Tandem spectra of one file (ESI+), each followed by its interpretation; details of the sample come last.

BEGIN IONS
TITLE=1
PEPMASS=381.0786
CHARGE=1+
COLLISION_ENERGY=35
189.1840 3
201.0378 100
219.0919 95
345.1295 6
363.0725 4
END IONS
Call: Likely inorganic or metal-containing ion. This scan alone may not settle the call. Eluted at 789 s.

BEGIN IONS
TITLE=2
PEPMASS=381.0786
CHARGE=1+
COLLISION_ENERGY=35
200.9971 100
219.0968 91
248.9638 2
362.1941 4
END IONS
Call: Likely inorganic or metal-containing ion. This scan alone may not settle the call. Eluted at 791 s.

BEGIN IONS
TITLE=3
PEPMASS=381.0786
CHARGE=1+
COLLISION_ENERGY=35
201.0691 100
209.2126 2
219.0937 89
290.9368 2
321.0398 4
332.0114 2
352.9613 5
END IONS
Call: Likely inorganic or metal-containing ion. This scan alone may not settle the call. Eluted at 793 s.

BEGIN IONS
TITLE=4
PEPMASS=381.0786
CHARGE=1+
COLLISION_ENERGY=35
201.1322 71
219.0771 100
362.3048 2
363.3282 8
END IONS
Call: Likely inorganic or metal-containing ion. This scan alone may not settle the call. Eluted at 794 s.

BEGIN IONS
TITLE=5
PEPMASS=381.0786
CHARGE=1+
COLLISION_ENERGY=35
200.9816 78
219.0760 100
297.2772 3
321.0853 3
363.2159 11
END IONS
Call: Candidate ion formulas, none certain: C13H23N2O5P2S+ 0.23; C13H21N2O7S2+ 0.16. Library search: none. Eluted at 797 s.

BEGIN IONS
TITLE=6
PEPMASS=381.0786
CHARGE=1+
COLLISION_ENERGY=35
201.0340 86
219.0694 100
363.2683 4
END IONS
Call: Candidate ion formulas, none certain: C21H17O5S+ 0.44. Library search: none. Eluted at 801 s.

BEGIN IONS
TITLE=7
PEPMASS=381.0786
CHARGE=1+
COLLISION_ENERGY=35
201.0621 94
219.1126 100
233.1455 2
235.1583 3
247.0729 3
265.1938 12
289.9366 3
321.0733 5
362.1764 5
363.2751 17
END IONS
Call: Candidate ion formulas, none certain: C13H23N2O5P2S+ 0.25. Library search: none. Eluted at 803 s.

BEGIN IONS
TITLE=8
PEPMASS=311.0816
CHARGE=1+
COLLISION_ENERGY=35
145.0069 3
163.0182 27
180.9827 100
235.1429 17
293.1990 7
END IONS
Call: Candidate ion formulas, none certain: C12H15N4O4S+ 0.16. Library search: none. Eluted at 837 s.

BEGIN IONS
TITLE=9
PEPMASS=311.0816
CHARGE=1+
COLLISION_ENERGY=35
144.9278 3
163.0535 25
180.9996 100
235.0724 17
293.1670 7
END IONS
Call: Candidate ion formulas, none certain: C12H15N4O4S+ 0.16. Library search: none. Eluted at 838 s.

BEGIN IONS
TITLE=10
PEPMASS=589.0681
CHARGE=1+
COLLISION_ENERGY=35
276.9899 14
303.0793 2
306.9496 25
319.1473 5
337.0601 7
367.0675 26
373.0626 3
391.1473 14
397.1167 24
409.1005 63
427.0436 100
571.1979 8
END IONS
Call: Formula: undetermined. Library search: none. Eluted at 873 s.

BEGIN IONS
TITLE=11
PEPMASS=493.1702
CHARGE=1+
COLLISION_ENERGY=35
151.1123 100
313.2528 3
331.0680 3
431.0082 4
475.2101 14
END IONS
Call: Low-mass fragments fit 151.1123 C10H15O+. Candidate ion formulas, none certain: C24H29O11+ 0.72. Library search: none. Eluted at 876 s.

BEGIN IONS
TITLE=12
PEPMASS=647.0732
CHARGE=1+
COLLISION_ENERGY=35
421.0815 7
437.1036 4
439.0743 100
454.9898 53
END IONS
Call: Candidate ion formulas, none certain: C16H29N2O21P2+ 0.39. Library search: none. Eluted at 895 s.

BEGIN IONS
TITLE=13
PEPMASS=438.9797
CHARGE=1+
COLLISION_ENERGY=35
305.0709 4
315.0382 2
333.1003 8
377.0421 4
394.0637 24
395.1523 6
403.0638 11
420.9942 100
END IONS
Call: Likely inorganic or metal-containing ion. This scan alone may not settle the call. Eluted at 903 s.

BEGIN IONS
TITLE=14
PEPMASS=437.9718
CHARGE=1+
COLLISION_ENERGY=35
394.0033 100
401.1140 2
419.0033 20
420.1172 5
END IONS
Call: Likely inorganic or metal-containing ion. This scan alone may not settle the call. Eluted at 904 s.

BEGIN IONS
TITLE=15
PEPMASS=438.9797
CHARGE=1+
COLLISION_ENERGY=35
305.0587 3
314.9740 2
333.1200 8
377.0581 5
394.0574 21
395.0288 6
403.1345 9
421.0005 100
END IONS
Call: Likely inorganic or metal-containing ion. This scan alone may not settle the call. Eluted at 905 s.

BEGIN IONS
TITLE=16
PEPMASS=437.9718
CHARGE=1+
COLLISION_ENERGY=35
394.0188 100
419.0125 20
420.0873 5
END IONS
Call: Likely inorganic or metal-containing ion. This scan alone may not settle the call. Eluted at 906 s.

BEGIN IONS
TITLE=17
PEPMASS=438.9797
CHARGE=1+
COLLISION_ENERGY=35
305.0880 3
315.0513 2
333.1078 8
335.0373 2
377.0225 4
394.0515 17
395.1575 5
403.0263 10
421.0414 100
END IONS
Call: Likely inorganic or metal-containing ion. This scan alone may not settle the call. Eluted at 907 s.

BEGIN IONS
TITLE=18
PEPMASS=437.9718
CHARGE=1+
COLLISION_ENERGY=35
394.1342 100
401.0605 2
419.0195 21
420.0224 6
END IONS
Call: Likely inorganic or metal-containing ion. This scan alone may not settle the call. Eluted at 908 s.

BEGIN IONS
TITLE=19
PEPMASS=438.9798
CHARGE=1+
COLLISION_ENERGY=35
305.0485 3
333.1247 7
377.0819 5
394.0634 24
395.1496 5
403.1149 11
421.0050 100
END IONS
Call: Likely inorganic or metal-containing ion. This scan alone may not settle the call. Eluted at 909 s.

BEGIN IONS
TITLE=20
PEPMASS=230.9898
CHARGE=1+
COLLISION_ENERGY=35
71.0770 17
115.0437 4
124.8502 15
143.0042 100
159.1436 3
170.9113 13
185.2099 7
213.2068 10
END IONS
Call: Candidate ion formulas, none certain: C7H7N2O3S2+ 0.09. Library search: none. Eluted at 909 s.

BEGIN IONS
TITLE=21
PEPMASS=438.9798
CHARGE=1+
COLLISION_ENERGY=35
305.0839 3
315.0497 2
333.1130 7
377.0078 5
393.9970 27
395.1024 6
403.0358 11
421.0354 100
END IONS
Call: Likely inorganic or metal-containing ion. This scan alone may not settle the call. Eluted at 910 s.

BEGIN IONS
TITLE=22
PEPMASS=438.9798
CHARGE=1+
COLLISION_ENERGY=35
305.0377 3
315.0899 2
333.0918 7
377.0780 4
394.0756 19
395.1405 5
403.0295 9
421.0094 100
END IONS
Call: Likely inorganic or metal-containing ion. This scan alone may not settle the call. Eluted at 912 s.

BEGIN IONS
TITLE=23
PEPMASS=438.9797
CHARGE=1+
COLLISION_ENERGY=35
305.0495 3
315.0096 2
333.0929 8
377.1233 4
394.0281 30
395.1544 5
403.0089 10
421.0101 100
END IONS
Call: Likely inorganic or metal-containing ion. This scan alone may not settle the call. Eluted at 914 s.

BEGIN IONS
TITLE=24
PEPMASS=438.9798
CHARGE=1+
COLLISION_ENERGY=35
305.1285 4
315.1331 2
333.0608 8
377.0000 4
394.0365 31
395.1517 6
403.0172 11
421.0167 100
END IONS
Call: Likely inorganic or metal-containing ion. This scan alone may not settle the call. Eluted at 916 s.

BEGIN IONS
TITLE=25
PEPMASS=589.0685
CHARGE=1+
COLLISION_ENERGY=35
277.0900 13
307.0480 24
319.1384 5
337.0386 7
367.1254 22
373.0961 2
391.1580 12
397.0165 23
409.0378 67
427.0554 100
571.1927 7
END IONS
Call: Formula: undetermined. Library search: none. Eluted at 917 s.

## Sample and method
Listed for the study as a whole: Petroselinum crispum, blank sample
Instrument: LTQ-FT (Thermo Fisher Scientific)
Sample: organism: Petroselinum crispum; cultivar: Paramount; tissue: root; treatment: cultivation shelf grown, 15N labeled
Dataset: LC-MS analysis of parsley
